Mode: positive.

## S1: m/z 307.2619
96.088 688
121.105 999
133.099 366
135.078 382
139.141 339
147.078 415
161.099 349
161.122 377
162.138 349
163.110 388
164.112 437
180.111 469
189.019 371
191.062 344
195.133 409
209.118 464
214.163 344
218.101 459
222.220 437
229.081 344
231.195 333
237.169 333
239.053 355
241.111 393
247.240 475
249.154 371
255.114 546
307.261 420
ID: Neutral losses: C2H4O2 to 247.240. The ion is C20H35O2+. A better scan would help confirm this. Much of the strong signal is not assigned to this ion. tR 4.6 min.

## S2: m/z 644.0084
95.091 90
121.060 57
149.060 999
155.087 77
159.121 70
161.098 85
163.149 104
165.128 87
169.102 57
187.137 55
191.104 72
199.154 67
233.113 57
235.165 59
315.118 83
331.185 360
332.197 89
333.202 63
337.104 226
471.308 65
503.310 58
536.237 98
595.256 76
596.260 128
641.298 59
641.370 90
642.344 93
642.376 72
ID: Fragments with one fitting formula: 169.102 C13H13+, 165.128 C11H17O+. No formula scored well. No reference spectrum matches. tR 5.6 min.

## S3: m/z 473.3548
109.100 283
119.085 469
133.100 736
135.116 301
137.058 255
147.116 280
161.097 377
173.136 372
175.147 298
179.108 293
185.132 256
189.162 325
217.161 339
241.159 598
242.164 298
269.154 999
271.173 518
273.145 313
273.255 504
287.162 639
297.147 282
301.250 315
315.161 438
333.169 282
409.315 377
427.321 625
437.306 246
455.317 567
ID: Fragments with one fitting formula: 147.116 C11H15+, 135.116 C10H15+, 133.100 C10H13+, 119.085 C9H11+. No formula scored well. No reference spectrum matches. tR 5.4 min.

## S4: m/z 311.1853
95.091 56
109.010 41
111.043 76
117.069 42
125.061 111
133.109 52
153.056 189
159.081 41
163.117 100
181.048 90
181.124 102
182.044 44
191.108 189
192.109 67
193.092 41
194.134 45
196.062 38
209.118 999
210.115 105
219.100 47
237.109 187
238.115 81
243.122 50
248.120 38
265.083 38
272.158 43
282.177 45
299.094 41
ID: Ion formula probably C17H27O5+. A better scan would help confirm this. tR 5.1 min.

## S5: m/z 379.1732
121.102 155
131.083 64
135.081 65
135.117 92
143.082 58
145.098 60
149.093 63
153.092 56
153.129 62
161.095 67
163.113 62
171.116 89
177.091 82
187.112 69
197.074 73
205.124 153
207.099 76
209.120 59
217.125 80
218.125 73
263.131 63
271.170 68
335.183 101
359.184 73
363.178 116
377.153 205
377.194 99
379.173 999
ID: Neutral losses: CO2 to 335.183. The ion is C20H27O7+. A better scan would help confirm this. tR 3.5 min.

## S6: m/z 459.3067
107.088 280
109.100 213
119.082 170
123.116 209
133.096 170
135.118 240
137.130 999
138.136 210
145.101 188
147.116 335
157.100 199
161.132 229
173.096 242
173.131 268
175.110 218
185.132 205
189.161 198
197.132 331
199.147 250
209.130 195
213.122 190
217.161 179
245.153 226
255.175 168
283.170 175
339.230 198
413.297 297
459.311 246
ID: Fragments with one fitting formula: 161.132 C12H17+, 147.116 C11H15+, 145.101 C11H13+, 123.116 C9H15+. Ranked ion formulas (unconfirmed): C26H44NaO5+ 0.09. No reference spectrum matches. tR 4.7 min.

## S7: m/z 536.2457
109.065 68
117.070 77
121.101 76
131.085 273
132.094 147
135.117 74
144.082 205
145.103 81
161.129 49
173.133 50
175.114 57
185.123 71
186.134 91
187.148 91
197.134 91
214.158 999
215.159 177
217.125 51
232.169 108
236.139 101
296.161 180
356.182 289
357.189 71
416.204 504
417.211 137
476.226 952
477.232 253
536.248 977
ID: Neutral losses: C2H4O2 to 476.226, C6H12O6 to 356.182. Fragments with one fitting formula: 135.117 C10H15+, 131.085 C10H11+, 121.101 C9H13+, 117.070 C9H9+, 109.065 C7H9O+. No formula scored well. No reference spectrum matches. tR 5.2 min.

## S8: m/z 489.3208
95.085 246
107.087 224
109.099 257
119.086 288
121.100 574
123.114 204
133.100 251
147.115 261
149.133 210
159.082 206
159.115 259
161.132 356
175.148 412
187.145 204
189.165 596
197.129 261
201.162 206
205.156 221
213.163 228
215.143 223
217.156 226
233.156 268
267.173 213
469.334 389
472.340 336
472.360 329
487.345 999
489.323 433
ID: Ion formula probably C29H45O6+. tR 5.4 min.

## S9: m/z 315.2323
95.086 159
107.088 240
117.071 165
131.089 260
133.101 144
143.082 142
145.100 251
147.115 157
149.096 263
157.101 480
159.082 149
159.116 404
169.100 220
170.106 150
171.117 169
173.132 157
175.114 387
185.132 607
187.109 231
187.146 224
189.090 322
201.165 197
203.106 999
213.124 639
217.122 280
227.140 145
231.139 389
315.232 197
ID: Fragment formulas: 203.106 C13H15O2+, 185.132 C14H17+. The ion is C21H31O2+. tR 3.8 min.

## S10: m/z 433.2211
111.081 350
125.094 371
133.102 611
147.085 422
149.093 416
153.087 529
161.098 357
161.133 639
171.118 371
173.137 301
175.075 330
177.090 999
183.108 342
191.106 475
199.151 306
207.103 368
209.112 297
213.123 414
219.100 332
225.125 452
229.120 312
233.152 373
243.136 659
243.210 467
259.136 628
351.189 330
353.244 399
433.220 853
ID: The ion is C24H33O7+. A better scan would help confirm this. tR 3.6 min.

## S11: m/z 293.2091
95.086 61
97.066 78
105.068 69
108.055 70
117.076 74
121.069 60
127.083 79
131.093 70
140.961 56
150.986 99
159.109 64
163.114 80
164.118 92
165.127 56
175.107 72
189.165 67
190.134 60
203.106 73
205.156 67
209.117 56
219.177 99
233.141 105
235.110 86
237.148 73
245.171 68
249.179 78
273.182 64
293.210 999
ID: Ion formula probably C18H29O3+. A better scan would help confirm this. tR 5.8 min.

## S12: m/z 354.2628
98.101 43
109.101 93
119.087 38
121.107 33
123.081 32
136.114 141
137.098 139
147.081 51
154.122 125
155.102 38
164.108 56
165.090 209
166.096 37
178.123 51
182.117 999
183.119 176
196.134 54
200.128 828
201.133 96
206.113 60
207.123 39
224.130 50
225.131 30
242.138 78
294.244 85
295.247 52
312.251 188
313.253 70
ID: The ion is C20H36NO4+. A better scan would help confirm this. tR 6.1 min.

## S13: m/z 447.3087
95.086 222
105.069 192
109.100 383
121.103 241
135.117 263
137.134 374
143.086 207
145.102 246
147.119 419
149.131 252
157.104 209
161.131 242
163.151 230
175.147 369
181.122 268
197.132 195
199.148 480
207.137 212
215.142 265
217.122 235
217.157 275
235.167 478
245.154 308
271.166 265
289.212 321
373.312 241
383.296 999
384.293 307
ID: The ion is C27H43O5+. A better scan would help confirm this. tR 5.1 min.

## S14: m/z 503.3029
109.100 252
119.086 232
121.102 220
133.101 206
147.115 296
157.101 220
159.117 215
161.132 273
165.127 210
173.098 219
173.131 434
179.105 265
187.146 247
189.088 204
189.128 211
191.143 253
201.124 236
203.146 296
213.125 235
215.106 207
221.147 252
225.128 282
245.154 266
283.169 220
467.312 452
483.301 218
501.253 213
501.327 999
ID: Fragments with one fitting formula: 161.132 C12H17+, 159.117 C12H15+, 157.101 C12H13+, 121.102 C9H13+, 119.086 C9H11+. No formula scored well. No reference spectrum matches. tR 4.4 min.

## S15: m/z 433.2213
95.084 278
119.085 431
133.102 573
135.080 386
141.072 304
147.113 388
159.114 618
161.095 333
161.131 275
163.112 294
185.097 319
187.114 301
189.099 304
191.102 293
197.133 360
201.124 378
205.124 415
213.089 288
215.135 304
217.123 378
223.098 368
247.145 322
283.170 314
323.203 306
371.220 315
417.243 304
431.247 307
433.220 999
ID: The ion is C24H33O7+. Much of the strong signal is not assigned to this ion. tR 3.9 min.

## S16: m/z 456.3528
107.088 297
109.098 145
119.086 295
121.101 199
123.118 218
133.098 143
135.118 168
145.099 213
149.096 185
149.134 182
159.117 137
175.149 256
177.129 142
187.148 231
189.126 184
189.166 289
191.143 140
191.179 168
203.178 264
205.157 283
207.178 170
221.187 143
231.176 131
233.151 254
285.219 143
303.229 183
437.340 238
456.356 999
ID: The ion is C30H47O3+. The selected precursor is its M+1 isotope peak. tR 6.6 min.

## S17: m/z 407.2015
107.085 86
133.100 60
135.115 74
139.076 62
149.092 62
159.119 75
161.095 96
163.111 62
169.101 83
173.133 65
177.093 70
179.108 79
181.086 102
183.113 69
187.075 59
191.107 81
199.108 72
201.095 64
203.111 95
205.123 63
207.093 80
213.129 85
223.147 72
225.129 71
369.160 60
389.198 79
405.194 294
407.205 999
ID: Ion formula probably C20H32NaO7+. A better scan would help confirm this. tR 3.6 min.

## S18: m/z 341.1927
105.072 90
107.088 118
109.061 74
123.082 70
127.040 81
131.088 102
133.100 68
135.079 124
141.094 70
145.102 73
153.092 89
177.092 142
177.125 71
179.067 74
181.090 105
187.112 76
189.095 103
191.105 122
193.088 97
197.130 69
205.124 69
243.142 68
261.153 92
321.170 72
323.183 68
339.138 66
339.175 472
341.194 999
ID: Neutral losses: H2O to 323.183. Fragments with one fitting formula: 145.102 C11H13+. No formula scored well. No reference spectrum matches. tR 3.0 min.

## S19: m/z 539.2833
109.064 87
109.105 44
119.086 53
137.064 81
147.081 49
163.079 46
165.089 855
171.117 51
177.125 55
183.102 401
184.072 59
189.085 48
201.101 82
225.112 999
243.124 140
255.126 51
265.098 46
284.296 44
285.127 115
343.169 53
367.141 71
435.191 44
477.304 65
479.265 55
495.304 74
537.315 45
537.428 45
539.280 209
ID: C26H44NaO10+; most likely C26H44O10 as [M+Na]+. No structure assigned. A better scan would help confirm this. tR 6.5 min.

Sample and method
Organism: Atta texana
Mass spectrometer: maXis
Method: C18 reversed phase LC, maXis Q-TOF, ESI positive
Extract: dichloromethane-methanol (2:1)
Material: fungus garden
Setting: fungus garden layer D
Dataset: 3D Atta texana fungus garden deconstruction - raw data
Keywords: Atta texana, Fungus-growing Atta texana
